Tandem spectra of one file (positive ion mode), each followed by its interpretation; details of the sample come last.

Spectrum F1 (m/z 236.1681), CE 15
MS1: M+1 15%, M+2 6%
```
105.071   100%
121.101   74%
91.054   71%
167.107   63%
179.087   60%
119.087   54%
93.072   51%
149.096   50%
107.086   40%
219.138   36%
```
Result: Ranked ion formulas (unconfirmed): C11H26NO2S+ (48% of fragment height). Small ions: 93.072 C7H9+. Eluted at 3.8 min.

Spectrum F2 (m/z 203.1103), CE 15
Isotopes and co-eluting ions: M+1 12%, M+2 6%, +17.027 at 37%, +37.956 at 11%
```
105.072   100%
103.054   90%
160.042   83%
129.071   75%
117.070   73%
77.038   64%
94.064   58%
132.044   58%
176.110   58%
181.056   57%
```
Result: Not annotated. Eluted at 3.8 min.

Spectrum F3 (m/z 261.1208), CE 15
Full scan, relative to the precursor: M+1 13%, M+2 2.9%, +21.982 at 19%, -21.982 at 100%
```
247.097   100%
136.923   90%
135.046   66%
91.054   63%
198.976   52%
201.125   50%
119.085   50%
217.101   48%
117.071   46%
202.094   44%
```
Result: Ion formula C12H18N2NaO3+; adduct and structure open. This ion alone may not settle the call. Some main peaks are unassigned, so the spectrum may be mixed. Eluted at 3.9 min.

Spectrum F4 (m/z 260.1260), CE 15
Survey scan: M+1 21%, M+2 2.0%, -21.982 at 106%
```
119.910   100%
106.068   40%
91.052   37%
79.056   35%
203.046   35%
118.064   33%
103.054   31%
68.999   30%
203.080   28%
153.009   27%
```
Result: Tentative composition C13H19NNaO3+. This ion alone may not settle the call. Some main peaks are unassigned, so the spectrum may be mixed. Eluted at 3.9 min.

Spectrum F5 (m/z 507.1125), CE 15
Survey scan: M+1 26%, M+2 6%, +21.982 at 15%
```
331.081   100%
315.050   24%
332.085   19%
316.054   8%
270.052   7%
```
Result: Likely formula C23H22O13 ([M+H]+, ion C23H23O13+). Likely class: Flavonoids. Eluted at 4.0 min.
Ranked candidates for C23H22O13 [M+H]+: 7-GlcA tricin, COc1cc(-c2cc(=O)c3c(O)cc(OC4OC(C(=O)O)C(O)C(O)C4O)cc3o2)cc(OC)c1O: 0.13 | something else: 0.87
Peak formulas, by exact mass: m/z 331.081 C17H15O7+ | m/z 315.050 C16H11O7+

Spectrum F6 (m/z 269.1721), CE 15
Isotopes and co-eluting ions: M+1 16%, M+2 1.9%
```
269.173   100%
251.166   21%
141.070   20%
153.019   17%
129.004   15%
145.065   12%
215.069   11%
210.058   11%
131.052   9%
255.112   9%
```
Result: Unknown. Eluted at 4.0 min.

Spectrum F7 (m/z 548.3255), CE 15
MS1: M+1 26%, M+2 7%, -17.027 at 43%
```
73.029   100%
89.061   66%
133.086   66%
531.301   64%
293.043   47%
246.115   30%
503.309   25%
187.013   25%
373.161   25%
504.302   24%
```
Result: Ranked ion formulas (unconfirmed): C27H50NO8S+ (79% of fragment height); C23H50NO13+ (80% of fragment height). Mass differences fit NH3 to 531.301, CH3NO to 503.309. Small ions: 89.061 C4H9O2+, 73.029 C3H5O2+. Often a marker: 89.061 (polyethylene glycol unit); isomers are possible. Eluted at 4.0 min.

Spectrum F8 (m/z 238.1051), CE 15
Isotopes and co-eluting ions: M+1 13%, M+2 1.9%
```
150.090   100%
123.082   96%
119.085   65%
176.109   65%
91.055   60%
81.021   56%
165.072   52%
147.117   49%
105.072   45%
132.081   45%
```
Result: Not annotated. Eluted at 4.2 min.

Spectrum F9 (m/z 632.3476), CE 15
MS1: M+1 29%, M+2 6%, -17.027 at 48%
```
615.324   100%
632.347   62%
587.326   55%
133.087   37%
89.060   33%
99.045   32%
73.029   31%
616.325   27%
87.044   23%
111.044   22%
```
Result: Ranked ion formulas (unconfirmed): C27H54NO15+ (96% of fragment height). Top candidate: [M+NH4]+ of C27H50O15. Under C27H54NO15+: assigned ions: 615.324 C27H51O15+, 587.326 C26H51O14+, 133.087 C6H13O3+, 111.044 C6H7O2+, 99.045 C5H7O2+, 89.060 C4H9O2+, 87.044 C4H7O2+, 73.029 C3H5O2+. Mass differences fit NH3 to 615.324, CH3NO to 587.326. Eluted at 4.2 min.

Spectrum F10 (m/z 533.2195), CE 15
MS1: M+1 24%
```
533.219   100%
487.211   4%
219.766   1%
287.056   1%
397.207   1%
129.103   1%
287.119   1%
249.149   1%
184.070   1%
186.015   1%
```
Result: Ranked ion formulas (unconfirmed): C19H37N2O15+ (84% of fragment height). Eluted at 4.2 min.

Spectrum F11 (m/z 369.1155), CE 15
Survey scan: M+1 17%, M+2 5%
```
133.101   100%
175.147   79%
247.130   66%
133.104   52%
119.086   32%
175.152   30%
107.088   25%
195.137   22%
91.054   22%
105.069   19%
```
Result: Ranked ion formulas (unconfirmed): C13H25N2O6S2+ (90% of fragment height). Small ions: 119.086 C9H11+. Eluted at 4.3 min.

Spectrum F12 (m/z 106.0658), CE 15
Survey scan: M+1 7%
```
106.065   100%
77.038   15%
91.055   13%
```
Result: Tentative composition C7H8N+. May be an in-source fragment. Eluted at 4.4 min.
Peak formulas, by exact mass: m/z 106.065 C7H8N+ precursor | m/z 77.038 C6H5+ (CH3N lost)

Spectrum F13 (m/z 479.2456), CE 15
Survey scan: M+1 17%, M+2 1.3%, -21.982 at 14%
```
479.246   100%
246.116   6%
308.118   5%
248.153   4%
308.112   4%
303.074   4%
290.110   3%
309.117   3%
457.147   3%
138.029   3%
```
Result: Reads as multiply charged ion. This ion alone may not settle the call. Eluted at 4.4 min.

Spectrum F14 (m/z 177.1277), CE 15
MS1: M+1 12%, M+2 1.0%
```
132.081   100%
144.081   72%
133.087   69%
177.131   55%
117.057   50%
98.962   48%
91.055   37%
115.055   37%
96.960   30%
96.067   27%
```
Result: Small ions: 91.055 C7H7+. Often a marker: 91.055 (benzyl or tropylium); isomers are possible. Eluted at 4.4 min.

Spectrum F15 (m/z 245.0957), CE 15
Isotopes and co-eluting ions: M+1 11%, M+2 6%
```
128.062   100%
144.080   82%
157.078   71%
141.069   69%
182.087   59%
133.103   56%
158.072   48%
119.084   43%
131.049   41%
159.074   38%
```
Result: Small ions: 133.103 C10H13+. Eluted at 4.5 min.

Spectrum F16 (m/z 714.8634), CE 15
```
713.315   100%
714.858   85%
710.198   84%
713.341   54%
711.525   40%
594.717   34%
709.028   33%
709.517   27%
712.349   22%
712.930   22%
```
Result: No annotation. The spectrum may be mixed. Eluted at 4.6 min.

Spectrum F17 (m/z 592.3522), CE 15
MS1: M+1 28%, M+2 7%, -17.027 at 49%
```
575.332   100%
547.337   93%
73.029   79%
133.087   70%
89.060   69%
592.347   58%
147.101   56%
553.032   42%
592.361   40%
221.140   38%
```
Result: Small ions: 89.060 C4H9O2+, 73.029 C3H5O2+. Often a marker: 89.060 (polyethylene glycol unit); isomers are possible. Eluted at 4.6 min.

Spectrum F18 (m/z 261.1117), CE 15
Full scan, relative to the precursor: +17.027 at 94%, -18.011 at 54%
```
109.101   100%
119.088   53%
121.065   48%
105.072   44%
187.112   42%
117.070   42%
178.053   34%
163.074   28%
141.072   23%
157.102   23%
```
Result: Tentative composition C15H17O4+. Eluted at 4.7 min.
Peak formulas, by exact mass: m/z 187.112 C13H15O+ (C2H2O3 lost) | m/z 157.102 C12H13+ | m/z 141.072 C11H9+ | m/z 121.065 C8H9O+ | m/z 119.088 C9H11+ | m/z 117.070 C9H9+ | m/z 109.101 C8H13+

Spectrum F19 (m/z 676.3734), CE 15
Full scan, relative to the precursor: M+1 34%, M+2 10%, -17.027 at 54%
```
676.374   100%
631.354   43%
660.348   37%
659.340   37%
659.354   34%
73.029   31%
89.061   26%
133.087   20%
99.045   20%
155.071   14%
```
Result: Ranked ion formulas (unconfirmed): C29H58NO16+ (89% of fragment height). Mass differences fit NH3 to 659.354, CH3NO to 631.354. Small ions: 89.061 C4H9O2+, 73.029 C3H5O2+. Often a marker: 89.061 (polyethylene glycol unit); isomers are possible. Eluted at 4.8 min.

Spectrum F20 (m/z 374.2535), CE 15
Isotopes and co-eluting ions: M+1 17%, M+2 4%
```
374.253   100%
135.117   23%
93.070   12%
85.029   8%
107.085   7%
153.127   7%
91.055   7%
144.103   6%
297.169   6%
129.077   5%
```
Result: Tentative composition C19H36NO6+. The call may need more than this one scan. Eluted at 4.8 min.
Peak formulas, by exact mass: m/z 374.253 C19H36NO6+ precursor | m/z 297.169 C16H25O5+ (C3H11NO lost) | m/z 153.127 C10H17O+ | m/z 144.103 C7H14NO2+ | m/z 135.117 C10H15+ | m/z 107.085 C8H11+ | m/z 93.070 C7H9+ | m/z 91.055 C7H7+ | m/z 85.029 C4H5O2+

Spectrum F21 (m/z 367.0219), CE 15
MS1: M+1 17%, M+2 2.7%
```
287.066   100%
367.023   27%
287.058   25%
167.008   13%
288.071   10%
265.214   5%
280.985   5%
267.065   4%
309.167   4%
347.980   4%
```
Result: Mass differences fit SO3 to 287.066, HPO3 to 287.058. Eluted at 4.9 min.

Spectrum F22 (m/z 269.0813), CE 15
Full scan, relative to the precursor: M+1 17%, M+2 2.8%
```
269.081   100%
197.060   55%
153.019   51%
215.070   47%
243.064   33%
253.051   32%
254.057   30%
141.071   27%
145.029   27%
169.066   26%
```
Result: Likely formula C16H12O4 ([M+H]+, ion C16H13O4+). Eluted at 5.0 min.
Ranked candidates: Formononetin, COc1ccc(-c2coc3cc(O)ccc3c2=O)cc1 as [M+H]+: 0.16 | isosakuranetin, COc1ccc(C2CC(=O)c3c(O)cc(O)cc3O2)cc1 as [M+H-H2O]+: 0.06 | 2,3-dihydrobiochanin A, COc1ccc(C2COc3cc(O)cc(O)c3C2=O)cc1 as [M+H-H2O]+: 0.05 | 2',4',6'-Trihydroxy-4-methoxychalcone, COc1ccc(C=CC(=O)c2c(O)cc(O)cc2O)cc1 as [M+H-H2O]+: 0.04 | something else: 0.69
Peak formulas, by exact mass: m/z 269.081 C16H13O4+ precursor | m/z 253.051 C15H9O4+ (CH4 lost) | m/z 215.070 C13H11O3+ (C3H2O lost) | m/z 197.060 C13H9O2+ (C3H4O2 lost) | m/z 169.066 C12H9O+ | m/z 153.019 C7H5O4+ | m/z 145.029 C9H5O2+ | m/z 141.071 C11H9+

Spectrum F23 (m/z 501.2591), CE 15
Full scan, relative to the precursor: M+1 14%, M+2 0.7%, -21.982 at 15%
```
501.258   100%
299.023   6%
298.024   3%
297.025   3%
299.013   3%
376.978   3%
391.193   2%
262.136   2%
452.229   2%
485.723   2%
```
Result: Reads as multiply charged ion. This ion alone may not settle the call. Eluted at 5.0 min.

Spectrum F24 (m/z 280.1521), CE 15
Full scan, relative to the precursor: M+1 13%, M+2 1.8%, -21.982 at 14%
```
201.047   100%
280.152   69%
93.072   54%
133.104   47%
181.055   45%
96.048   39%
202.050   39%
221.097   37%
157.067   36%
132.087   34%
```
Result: No annotation. Eluted at 5.0 min.

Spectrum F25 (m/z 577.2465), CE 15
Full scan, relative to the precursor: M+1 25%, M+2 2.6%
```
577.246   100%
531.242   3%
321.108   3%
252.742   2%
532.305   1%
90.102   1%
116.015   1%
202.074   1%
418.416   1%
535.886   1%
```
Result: Mass differences fit CH2O2 to 531.242. Small ions: 90.102 C3H12N3+. Eluted at 5.0 min.

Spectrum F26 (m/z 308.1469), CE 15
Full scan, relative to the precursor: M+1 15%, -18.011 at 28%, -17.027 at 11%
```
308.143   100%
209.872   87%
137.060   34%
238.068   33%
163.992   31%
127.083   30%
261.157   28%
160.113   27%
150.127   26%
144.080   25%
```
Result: Small ions: 160.113 C11H14N+. Eluted at 5.1 min.

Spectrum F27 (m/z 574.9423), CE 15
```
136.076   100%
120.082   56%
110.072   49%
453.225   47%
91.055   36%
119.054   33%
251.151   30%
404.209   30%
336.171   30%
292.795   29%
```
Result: Small ions: 120.082 C8H10N+, 91.055 C7H7+. Often a marker: 120.082 (phenylalanine immonium), 91.055 (benzyl or tropylium); isomers are possible. The spectrum may be mixed. Eluted at 5.2 min.

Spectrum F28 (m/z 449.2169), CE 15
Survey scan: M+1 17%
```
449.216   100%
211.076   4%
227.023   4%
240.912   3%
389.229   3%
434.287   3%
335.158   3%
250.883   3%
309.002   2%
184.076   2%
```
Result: Reads as multiply charged ion. This ion alone may not settle the call. Eluted at 5.2 min.

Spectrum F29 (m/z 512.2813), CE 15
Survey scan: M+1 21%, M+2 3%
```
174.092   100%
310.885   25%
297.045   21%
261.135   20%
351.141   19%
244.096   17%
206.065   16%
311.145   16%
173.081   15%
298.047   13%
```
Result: Not annotated. Eluted at 5.4 min.

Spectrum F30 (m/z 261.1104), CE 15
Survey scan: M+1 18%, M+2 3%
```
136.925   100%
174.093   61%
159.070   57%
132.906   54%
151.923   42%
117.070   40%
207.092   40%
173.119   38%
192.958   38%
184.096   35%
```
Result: Unknown. Eluted at 5.4 min.

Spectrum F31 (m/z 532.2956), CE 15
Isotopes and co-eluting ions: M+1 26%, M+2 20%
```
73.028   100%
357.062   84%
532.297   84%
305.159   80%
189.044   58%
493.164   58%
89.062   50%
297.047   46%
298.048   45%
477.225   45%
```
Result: Small ions: 89.062 C4H9O2+, 73.028 C3H5O2+. Often a marker: 89.062 (polyethylene glycol unit); isomers are possible. Eluted at 5.4 min.

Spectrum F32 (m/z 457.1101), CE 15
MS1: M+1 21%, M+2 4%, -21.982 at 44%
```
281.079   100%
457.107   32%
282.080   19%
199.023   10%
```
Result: Tentative composition C21H22NaO10+. Eluted at 5.5 min.
Ranked candidates for C21H22O10 [M+Na]+: Genoketide A2, CC(=O)Cc1cc2cccc(OC3OC(C(=O)O)C(O)C(O)C3O)c2c(O)c1C(C)=O: 0.14 | something else: 0.86
Peak formulas, by exact mass: m/z 457.107 C21H22NaO10+ precursor | m/z 281.079 C15H14NaO4+

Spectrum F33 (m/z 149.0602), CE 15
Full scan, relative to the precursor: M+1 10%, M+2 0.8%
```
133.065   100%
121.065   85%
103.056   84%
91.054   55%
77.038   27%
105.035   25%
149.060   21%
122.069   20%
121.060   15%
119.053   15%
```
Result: Ion formula C9H9O2+; adduct and structure open. Eluted at 5.5 min.
Peak formulas, by exact mass: m/z 149.060 C9H9O2+ precursor | m/z 121.065 C8H9O+ (CO lost) | m/z 105.035 C7H5O+ (C2H4O lost) | m/z 103.056 C8H7+ (CH2O2 lost) | m/z 91.054 C7H7+ (C2H2O2 lost) | m/z 77.038 C6H5+ (C3H4O2 lost)

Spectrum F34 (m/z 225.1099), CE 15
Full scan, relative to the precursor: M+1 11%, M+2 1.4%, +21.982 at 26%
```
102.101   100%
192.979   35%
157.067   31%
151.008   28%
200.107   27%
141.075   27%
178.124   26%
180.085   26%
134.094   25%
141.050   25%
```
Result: No confident match or formula. Eluted at 5.5 min.

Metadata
MS platform: Waters SYNAPT G2-S
